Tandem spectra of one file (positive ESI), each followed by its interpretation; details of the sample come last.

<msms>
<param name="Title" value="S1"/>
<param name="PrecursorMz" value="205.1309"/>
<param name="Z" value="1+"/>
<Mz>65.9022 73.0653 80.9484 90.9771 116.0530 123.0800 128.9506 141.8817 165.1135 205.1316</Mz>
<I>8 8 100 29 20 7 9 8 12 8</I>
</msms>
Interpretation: The ion is C10H18N2NaO+. This ion alone may not settle the call. Some main peaks are unassigned, so the spectrum may be mixed. RT = 3.2 min

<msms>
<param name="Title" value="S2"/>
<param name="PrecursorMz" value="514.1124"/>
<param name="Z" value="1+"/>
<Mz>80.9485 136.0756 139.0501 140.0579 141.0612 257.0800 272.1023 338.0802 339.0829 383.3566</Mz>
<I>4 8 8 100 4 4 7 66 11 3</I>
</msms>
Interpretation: Losses from the precursor: C6H8O6 to 338.0802. Fragments with one fitting formula: 139.0501 C6H7N2O2+, 136.0756 C8H10NO+. RT = 2.5 min

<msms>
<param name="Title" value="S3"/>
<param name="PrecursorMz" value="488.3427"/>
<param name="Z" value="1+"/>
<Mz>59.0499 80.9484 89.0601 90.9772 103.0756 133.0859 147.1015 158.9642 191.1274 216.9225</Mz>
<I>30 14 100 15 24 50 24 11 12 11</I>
<assignment>"C3H7O+" "" "C4H9O2+" "" "C5H11O2+" "C6H13O3+" "C7H15O3+" "" "C9H19O4+" ""</assignment>
</msms>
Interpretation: Ion formula probably C22H50NO10+. The call may need more than this one scan. Estimated probability 0.57. RT = 3.1 min

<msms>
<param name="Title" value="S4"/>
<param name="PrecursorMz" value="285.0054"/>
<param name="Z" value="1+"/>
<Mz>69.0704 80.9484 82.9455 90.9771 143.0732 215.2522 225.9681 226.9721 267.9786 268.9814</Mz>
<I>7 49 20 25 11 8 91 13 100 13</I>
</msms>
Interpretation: Likely inorganic or metal-containing ion. Estimated probability 0.80. RT = 2.7 min

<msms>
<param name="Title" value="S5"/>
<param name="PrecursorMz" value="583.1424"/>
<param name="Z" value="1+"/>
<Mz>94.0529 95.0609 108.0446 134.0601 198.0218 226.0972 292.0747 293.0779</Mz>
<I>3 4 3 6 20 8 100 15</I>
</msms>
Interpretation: The ion is C26H27N6O6S2+. RT = 2.4 min

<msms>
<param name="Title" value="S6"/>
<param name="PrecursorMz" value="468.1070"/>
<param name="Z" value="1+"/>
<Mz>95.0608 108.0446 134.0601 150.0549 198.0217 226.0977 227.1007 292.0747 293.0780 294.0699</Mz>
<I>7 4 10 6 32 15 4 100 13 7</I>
<assignment>"C5H7N2+" "C6H6NO+" "C8H8NO+" "C8H8NO2+" "C8H8NO3S+" "C13H12N3O+" "" "C13H14N3O3S+" "" "C16H12N3OS+"</assignment>
</msms>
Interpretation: Likely formula C19H21N3O9S ([M+H]+, ion C19H22N3O9S+). Estimated probability 0.88. RT = 2.6 min.
Candidates for C19H21N3O9S [M+H]+, with the chance of each: CC(=O)Nc1ccc(S(=O)(=O)N(c2ccccn2)C2OC(C(=O)O)C(O)C(O)C2O)cc1 (in silico) 0.23 | other 0.77

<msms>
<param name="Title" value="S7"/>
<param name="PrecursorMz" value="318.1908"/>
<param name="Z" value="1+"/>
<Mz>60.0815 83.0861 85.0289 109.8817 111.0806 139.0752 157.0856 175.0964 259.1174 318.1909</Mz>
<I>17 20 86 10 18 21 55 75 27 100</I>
<assignment>"C3H10N+" "C6H11+" "C4H5O2+" "" "C7H11O+" "C8H11O2+" "C8H13O3+" "C8H15O4+" "C12H19O6+ (C3H9N lost)" "C15H28NO6+ precursor"</assignment>
</msms>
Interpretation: Tentatively the lipid CAR 8:1;O2 (C15H27NO6, [M+H]+). Estimated probability 0.68. RT = 2.3 min

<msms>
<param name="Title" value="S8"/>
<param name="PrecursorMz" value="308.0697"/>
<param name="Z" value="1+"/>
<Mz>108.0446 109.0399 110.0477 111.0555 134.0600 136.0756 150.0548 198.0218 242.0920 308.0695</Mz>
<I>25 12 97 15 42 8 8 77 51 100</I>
<assignment>"C6H6NO+" "C5H5N2O+" "C5H6N2O+•" "C5H7N2O+" "C8H8NO+" "C8H10NO+" "C8H8NO2+" "C8H8NO3S+" "C13H12N3O2+ (H2O2S lost)" "C13H14N3O4S+ precursor"</assignment>
</msms>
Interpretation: Tentatively N-[4-[(3-hydroxy-2-pyridinyl)sulfamoyl]phenyl]acetamide, CC(=O)Nc1ccc(S(=O)(=O)Nc2ncccc2O)cc1 (C13H13N3O4S, [M+H]+). Class: Benzene and substituted derivatives. Estimated probability 0.64. RT = 2.5 min.
Candidates for C13H13N3O4S [M+H]+, with the chance of each: N-[4-[(3-hydroxy-2-pyridinyl)sulfamoyl]phenyl]acetamide, CC(=O)Nc1ccc(S(=O)(=O)Nc2ncccc2O)cc1 0.64 | N-[4-[(5-hydroxy-2-pyridinyl)sulfamoyl]phenyl]acetamide, CC(=O)Nc1ccc(S(=O)(=O)Nc2ccc(O)cn2)cc1 0.08 | other 0.28

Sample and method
Species: Homo sapiens
Mass spectrometer: Q Exactive
This injection: material: blood plasma
Title: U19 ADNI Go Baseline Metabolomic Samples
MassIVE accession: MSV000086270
